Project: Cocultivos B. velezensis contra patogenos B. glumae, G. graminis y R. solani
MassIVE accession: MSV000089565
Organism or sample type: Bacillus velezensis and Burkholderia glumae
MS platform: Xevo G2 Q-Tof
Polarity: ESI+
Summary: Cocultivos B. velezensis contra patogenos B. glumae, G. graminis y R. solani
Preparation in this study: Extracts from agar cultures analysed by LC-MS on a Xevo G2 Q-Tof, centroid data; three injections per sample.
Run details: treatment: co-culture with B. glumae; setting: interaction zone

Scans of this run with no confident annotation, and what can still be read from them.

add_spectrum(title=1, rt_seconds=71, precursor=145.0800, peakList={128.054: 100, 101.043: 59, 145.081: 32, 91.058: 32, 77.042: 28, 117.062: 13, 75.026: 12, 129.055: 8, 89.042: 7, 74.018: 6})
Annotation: Likely formula C6H12N2S ([M+H]+, ion C6H13N2S+). (p = 0.87).
Fragment ions: 75.026 = C3H7S+ loss of C3H6N2 | 77.042 = C3H9S+ loss of C3H4N2 | 89.042 = C4H9S+ loss of C2H4N2 | 91.058 = C4H11S+ loss of C2H2N2 | 101.043 = C5H9S+ loss of CH4N2 | 128.054 = C6H10NS+ loss of NH3

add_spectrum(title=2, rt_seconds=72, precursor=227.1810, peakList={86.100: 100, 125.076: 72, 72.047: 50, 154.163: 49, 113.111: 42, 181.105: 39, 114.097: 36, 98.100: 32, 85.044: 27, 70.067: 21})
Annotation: No annotation.

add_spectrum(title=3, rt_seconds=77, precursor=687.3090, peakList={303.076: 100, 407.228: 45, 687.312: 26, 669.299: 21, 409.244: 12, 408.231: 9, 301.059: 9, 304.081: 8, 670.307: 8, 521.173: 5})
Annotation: Ranked ion formulas (unconfirmed): C40H44N2NaO7+ (score 0.40, explains 97%). Losses from the precursor: H2O to 669.299.

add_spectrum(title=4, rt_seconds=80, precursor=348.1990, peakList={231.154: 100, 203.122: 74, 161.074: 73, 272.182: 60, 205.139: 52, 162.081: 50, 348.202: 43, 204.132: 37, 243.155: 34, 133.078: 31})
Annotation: No confident match or formula.

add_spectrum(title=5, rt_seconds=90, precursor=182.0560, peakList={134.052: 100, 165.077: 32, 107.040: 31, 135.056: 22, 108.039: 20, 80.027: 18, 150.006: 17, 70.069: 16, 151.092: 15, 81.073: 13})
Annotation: Losses from the precursor: CH4S to 134.052.

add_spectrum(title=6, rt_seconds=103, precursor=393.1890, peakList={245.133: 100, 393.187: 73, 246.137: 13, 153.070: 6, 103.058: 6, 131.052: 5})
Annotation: Ranked ion formulas (unconfirmed): C20H29N2O4S+ (score 0.08, explains 71%).

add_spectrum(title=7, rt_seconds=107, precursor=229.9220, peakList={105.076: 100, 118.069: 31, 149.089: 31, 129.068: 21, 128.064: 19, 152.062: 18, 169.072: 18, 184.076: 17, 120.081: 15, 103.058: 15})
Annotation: No confident match or formula.

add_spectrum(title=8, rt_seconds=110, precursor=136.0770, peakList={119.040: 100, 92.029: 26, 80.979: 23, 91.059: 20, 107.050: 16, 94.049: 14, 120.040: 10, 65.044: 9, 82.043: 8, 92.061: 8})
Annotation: Composition C8H10NO+; not identified further. Some main peaks are unassigned, so the spectrum may be mixed.

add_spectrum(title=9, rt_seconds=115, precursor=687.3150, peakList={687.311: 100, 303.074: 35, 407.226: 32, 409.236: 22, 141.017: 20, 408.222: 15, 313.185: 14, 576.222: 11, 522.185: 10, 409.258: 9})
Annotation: Ranked ion formulas (unconfirmed): C33H48N2NaO12+ (score 0.11, explains 92%).

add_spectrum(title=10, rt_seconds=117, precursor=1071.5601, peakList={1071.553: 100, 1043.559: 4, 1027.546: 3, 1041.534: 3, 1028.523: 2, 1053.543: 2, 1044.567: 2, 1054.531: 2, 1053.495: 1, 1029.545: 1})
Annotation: Losses from the precursor: NH3 to 1054.531, C2H2O to 1029.545.

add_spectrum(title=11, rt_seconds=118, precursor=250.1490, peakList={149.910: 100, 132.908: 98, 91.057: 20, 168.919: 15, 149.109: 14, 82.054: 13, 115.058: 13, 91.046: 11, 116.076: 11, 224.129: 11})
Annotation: Unknown.

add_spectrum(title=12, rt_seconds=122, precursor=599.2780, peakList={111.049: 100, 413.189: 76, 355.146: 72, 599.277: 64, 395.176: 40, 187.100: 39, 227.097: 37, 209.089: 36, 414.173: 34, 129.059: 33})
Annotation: Unknown.

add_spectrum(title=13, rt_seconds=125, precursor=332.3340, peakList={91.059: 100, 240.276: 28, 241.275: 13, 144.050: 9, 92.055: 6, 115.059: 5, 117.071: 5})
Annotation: Composition C23H42N+; not identified further. A better scan would help confirm this. Some main peaks are unassigned, so the spectrum may be mixed.

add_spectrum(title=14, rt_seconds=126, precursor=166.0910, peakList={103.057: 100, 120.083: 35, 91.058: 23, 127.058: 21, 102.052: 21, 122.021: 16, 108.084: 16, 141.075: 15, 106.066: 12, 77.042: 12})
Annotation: Losses from the precursor: C2H5NO2 to 91.058.

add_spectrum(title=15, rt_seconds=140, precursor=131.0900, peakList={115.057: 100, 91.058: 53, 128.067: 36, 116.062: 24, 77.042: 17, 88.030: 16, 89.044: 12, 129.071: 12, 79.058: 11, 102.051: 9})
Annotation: Ion formula probably C7H15S+.
